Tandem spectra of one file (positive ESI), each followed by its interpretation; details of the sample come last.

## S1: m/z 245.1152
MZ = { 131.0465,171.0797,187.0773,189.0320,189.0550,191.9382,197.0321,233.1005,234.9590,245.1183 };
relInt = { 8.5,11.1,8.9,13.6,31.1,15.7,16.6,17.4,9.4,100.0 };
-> The ion is C15H17O3+. A better scan would help confirm this. Retention time: 243 s.

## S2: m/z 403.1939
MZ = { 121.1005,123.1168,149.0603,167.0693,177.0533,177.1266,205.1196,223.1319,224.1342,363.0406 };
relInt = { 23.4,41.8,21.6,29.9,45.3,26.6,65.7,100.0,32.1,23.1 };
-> Losses from the precursor: C6H12O6 to 223.1319. Small ions: 123.1168 C9H15+. Retention time: 84 s.

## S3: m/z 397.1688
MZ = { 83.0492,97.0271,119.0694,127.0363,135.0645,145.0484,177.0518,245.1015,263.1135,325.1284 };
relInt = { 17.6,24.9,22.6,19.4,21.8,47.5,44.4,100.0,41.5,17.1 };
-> Small ions: 119.0694 C5H11O3+. Retention time: 92 s.

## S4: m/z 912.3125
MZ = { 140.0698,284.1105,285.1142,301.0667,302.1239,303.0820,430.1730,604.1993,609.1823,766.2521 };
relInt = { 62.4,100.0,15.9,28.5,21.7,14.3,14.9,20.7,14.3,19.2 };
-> Losses from the precursor: C6H10O4 to 766.2521. Retention time: 173 s.

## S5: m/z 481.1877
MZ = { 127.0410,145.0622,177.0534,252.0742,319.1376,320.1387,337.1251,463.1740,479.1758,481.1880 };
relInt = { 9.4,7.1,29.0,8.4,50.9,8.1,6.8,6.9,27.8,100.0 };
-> Losses from the precursor: H2O to 463.1740, C6H10O5 to 319.1376. Retention time: 92 s.

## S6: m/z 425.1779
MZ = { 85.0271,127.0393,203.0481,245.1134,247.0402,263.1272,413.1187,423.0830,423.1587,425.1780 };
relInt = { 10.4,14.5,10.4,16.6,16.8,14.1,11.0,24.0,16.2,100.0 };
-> Losses from the precursor: C6H10O5 to 263.1272, C6H12O6 to 245.1134. Retention time: 122 s.

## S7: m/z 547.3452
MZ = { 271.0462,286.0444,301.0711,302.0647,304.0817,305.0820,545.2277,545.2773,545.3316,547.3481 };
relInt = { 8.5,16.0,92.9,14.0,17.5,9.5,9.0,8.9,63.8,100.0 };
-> Ion formula probably C26H52NaO10+. Another ion of the same compound would help confirm this. Retention time: 198 s.

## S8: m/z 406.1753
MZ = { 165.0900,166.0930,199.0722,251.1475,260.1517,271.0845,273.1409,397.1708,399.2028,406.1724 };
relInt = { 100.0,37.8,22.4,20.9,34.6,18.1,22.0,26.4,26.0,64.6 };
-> Not annotated. Retention time: 240 s.

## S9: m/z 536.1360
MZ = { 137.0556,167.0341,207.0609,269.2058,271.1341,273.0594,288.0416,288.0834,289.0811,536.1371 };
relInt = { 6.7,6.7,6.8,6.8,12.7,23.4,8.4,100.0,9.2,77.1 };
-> The ion is C24H26NO13+. A better scan would help confirm this. Confidence 0.93. Retention time: 218 s.
Peaks: 536.1371: C24H26NO13+ (precursor); 273.0594: C11H13O8+; 271.1341: C17H19O3+; 167.0341: C8H7O4+

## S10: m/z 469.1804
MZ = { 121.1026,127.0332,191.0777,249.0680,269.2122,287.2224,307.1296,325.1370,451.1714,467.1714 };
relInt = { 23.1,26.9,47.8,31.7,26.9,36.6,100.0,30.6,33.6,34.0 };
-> Losses from the precursor: H2O to 451.1714, C6H10O5 to 307.1296. Retention time: 132 s.

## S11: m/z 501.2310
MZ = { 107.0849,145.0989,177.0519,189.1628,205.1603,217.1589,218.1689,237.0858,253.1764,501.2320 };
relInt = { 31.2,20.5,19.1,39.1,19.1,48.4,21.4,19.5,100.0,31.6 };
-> Unassigned. Retention time: 193 s.

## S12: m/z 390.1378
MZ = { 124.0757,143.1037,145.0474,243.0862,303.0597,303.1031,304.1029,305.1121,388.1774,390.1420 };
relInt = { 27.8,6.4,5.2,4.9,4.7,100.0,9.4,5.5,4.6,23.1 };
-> Ion formula probably C16H24NO10+. Another ion of the same compound would help confirm this. Retention time: 106 s.

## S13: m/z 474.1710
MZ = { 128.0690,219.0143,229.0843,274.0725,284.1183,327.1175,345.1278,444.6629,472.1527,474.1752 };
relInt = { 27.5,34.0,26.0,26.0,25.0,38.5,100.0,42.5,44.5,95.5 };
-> [M+H]+ of C20H23N7O7; best candidate, uncertain: Folinic acid, Nc1nc(=O)c2c([nH]1)NCC(CNc1ccc(C(=O)NC(CCC(=O)O)C(=O)O)cc1)N2C=O. A better scan would help confirm this. Confidence 0.53. Retention time: 84 s.
Structure candidates for C20H23N7O7 [M+H]+, most likely first: Folinic acid, Nc1nc(=O)c2c([nH]1)NCC(CNc1ccc(C(=O)NC(CCC(=O)O)C(=O)O)cc1)N2C=O (0.53); CN1C(=O)c2nc(N)nc(=O)n2CC1CNc1ccc(C(=O)NC(CCC(=O)O)C(=O)O)cc1 (0.03); not listed (0.44)
Peaks: 474.1752: C20H24N7O7+ (precursor); 274.0725: C14H12NO5+

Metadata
Organism or sample type: Citrus sinensis
Mass spectrometer: maXis 4G
Preparation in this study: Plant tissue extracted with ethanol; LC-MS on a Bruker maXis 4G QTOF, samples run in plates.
Strain: Parson Brown
Material: Leaf
Hlb disease rating: 3.5
Genotype: rootstock: Sour Orange
Health: Sick
Dataset: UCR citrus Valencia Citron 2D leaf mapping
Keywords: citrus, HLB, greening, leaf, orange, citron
